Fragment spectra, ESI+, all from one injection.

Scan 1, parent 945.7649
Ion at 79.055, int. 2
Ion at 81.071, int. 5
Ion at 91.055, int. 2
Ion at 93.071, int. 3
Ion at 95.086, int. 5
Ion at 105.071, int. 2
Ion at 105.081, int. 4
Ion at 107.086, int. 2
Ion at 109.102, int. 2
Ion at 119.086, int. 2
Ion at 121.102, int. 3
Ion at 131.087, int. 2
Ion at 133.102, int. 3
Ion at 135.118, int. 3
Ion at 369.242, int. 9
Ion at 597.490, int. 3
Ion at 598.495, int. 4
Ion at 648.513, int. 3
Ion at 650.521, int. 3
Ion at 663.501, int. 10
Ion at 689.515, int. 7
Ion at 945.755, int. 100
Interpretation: Fragments with one fitting formula: 135.118 C10H15+, 133.102 C10H13+, 131.087 C10H11+, 119.086 C9H11+, 109.102 C8H13+, 107.086 C8H11+, 105.071 C8H9+, 95.086 C7H11+, 93.071 C7H9+, 91.055 C7H7+, 81.071 C6H9+, 79.055 C6H7+. Commonly read as 91.055 (benzyl or tropylium), though other structures fit. Eluted at 940 s. Energy setting: 25.

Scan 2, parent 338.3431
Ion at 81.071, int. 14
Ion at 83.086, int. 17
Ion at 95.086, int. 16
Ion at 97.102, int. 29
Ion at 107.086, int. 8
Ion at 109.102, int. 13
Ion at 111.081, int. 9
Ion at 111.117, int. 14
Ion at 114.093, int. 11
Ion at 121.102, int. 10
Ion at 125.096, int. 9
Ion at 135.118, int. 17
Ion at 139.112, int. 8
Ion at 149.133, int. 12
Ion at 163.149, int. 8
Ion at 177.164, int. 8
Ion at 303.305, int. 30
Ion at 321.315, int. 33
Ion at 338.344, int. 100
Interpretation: Composition C22H44NO+; not identified further. Class: Fatty Acyls. Eluted at 934 s. Energy setting: 25.
Annotated peaks: 81.071: C6H9+; 83.086: C6H11+; 95.086: C7H11+; 97.102: C7H13+; 107.086: C8H11+; 109.102: C8H13+; 111.081: C7H11O+; 111.117: C8H15+; 114.093: C6H12NO+; 125.096: C8H13O+; 135.118: C10H15+; 139.112: C9H15O+; 149.133: C11H17+; 163.149: C12H19+; 338.344: C22H44NO+ precursor

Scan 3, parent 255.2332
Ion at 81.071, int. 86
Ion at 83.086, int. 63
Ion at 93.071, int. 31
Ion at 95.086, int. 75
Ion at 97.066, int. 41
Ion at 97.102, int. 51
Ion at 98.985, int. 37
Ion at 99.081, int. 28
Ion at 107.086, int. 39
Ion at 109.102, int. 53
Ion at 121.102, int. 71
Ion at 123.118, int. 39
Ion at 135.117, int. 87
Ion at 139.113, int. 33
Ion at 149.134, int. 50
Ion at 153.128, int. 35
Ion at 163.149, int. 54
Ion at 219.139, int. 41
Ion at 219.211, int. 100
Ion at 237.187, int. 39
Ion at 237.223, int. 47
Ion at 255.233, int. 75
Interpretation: Composition C16H31O2+; not identified further. Eluted at 804 s. Energy setting: 25.
Annotated peaks: 81.071: C6H9+; 83.086: C6H11+; 93.071: C7H9+; 95.086: C7H11+; 97.066: C6H9O+; 97.102: C7H13+; 99.081: C6H11O+; 107.086: C8H11+; 109.102: C8H13+; 123.118: C9H15+; 139.113: C9H15O+; 237.223: C16H29O+ (loss of H2O); 255.233: C16H31O2+ precursor

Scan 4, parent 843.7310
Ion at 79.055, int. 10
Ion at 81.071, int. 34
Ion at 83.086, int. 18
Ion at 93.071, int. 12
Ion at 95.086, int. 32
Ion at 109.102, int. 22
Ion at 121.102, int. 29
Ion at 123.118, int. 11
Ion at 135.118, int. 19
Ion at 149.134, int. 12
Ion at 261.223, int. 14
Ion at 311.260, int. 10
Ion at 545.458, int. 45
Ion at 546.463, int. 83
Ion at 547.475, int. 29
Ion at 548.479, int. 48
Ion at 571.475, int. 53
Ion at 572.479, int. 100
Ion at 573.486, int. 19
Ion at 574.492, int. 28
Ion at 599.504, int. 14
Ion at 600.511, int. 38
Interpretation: Composition C53H96NO6+; not identified further. The selected precursor is its M+1 isotope peak. Eluted at 939 s. Energy setting: 25.

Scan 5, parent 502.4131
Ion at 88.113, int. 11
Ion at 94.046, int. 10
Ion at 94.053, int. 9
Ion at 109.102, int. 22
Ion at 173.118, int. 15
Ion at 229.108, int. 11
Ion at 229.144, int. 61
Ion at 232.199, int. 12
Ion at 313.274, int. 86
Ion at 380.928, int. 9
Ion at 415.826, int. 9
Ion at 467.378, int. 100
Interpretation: Precursor loses H2O + NH3 to 467.378. Fragments with one fitting formula: 109.102 C8H13+, 88.113 C5H14N+. Eluted at 822 s. Energy setting: 25.

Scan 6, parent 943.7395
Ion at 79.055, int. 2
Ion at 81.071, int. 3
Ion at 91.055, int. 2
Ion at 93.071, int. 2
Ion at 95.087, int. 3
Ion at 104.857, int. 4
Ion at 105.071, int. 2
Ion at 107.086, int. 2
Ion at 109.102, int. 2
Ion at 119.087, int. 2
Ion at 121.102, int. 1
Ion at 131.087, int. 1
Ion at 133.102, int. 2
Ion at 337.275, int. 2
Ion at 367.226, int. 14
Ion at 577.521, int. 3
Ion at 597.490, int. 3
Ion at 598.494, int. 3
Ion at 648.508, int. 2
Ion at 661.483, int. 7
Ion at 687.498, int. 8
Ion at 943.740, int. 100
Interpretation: Fragments with one fitting formula: 133.102 C10H13+, 131.087 C10H11+, 119.087 C9H11+, 109.102 C8H13+, 107.086 C8H11+, 105.071 C8H9+, 95.087 C7H11+, 93.071 C7H9+, 91.055 C7H7+, 81.071 C6H9+, 79.055 C6H7+. Eluted at 929 s. Energy setting: 25.

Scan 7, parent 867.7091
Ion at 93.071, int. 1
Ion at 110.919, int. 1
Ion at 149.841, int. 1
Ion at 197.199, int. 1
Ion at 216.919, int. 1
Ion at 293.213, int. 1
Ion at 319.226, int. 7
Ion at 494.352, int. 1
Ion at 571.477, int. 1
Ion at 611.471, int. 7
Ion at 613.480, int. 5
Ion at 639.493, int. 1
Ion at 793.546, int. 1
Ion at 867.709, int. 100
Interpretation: Composition C53H96NaO7+; not identified further. Another ion of the same compound would help confirm this. Eluted at 909 s. Energy setting: 25.

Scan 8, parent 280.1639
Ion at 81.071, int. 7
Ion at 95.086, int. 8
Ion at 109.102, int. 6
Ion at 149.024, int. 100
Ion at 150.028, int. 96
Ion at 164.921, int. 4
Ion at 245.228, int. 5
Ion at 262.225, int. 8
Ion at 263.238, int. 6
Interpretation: [M+H]+ of C16H22O4; a weak lead is Butyl isobutyl phthalate, CCCCOC(=O)c1ccccc1C(=O)OCC(C)C or something close to it. Class: Benzene and substituted derivatives. The selected precursor is its M+1 isotope peak. The spectrum may be mixed. Eluted at 823 s. Energy setting: 25.

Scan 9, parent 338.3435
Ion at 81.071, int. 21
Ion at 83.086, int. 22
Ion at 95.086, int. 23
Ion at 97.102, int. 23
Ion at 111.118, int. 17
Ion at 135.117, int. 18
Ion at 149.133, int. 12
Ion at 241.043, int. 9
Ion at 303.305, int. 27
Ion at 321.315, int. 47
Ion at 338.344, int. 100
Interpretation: Composition C22H44NO+; not identified further. Eluted at 821 s. Energy setting: 25.
Annotated peaks: 81.071: C6H9+; 83.086: C6H11+; 95.086: C7H11+; 97.102: C7H13+; 111.118: C8H15+; 135.117: C10H15+; 149.133: C11H17+; 338.344: C22H44NO+ precursor

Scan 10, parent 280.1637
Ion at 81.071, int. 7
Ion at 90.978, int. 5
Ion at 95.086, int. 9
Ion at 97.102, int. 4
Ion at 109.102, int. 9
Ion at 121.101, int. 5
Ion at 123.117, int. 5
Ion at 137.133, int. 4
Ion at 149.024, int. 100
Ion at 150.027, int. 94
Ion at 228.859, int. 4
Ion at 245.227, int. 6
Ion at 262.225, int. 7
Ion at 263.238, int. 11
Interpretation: Composition C16H23O4+; not identified further. The selected precursor is its M+1 isotope peak. The spectrum may be mixed. Eluted at 906 s. Energy setting: 25.

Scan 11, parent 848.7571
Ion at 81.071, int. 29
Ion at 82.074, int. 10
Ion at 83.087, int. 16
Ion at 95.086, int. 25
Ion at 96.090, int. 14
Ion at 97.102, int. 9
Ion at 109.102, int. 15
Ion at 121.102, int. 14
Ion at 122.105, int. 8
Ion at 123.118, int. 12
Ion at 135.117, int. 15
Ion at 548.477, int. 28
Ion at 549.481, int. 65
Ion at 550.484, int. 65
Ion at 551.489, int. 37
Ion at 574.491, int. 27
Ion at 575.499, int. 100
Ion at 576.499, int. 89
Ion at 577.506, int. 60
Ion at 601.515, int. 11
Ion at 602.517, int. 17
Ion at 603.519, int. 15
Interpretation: Fragments with one fitting formula: 135.117 C10H15+, 123.118 C9H15+, 109.102 C8H13+, 97.102 C7H13+, 95.086 C7H11+, 83.087 C6H11+, 81.071 C6H9+. Eluted at 967 s. Energy setting: 25.

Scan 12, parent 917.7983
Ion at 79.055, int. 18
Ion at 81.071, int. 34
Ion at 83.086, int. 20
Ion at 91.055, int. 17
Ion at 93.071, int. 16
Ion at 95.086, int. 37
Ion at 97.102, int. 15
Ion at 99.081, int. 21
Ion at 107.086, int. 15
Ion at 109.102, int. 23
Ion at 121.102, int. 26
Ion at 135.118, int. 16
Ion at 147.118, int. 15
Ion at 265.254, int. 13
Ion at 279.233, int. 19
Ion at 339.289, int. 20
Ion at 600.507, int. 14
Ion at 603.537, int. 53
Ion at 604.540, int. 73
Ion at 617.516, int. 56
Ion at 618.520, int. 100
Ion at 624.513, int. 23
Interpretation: Fragments with one fitting formula: 147.118 C11H15+, 135.118 C10H15+, 109.102 C8H13+, 107.086 C8H11+, 99.081 C6H11O+, 97.102 C7H13+, 95.086 C7H11+, 93.071 C7H9+, 91.055 C7H7+, 83.086 C6H11+, 81.071 C6H9+, 79.055 C6H7+. Commonly read as 91.055 (benzyl or tropylium), though other structures fit. Eluted at 946 s. Energy setting: 25.

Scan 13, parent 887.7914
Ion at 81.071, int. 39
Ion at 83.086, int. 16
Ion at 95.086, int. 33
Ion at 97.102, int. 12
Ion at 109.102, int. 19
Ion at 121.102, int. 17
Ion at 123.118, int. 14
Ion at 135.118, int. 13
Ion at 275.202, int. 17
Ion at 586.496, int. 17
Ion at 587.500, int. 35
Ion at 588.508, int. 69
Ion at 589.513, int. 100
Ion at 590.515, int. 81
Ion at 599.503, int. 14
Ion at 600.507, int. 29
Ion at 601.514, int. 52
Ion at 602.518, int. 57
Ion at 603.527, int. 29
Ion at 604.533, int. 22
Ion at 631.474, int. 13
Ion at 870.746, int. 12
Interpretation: Composition C56H104NO6+; not identified further. Class: Glycerolipids. The selected precursor is its M+1 isotope peak. Eluted at 980 s. Energy setting: 25.

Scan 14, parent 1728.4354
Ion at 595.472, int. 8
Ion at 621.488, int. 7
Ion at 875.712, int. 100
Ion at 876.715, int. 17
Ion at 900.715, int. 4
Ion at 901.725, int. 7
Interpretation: Composition C110H192NaO12+; not identified further. Another ion of the same compound would help confirm this. Some main peaks are unassigned, so the spectrum may be mixed. Eluted at 969 s. Energy setting: 25.

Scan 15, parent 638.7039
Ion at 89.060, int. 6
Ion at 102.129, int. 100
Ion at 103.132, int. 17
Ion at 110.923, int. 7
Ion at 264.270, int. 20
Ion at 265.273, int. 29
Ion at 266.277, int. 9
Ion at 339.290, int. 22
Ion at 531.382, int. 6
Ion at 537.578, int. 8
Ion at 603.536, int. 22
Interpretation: Fragments with one fitting formula: 102.129 C6H16N+, 89.060 C4H9O2+. Eluted at 866 s. Energy setting: 25.

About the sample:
Organism: Mus musculus
Acquired on: Thermo Q Exactive Plus Orbitrap
Method: positive mode, reversed phase C18
Genotype: LBP overexpression knock-in (LBP KI/KI)
Material: liver
Treatment: high-fat diet
Time: 16 weeks
This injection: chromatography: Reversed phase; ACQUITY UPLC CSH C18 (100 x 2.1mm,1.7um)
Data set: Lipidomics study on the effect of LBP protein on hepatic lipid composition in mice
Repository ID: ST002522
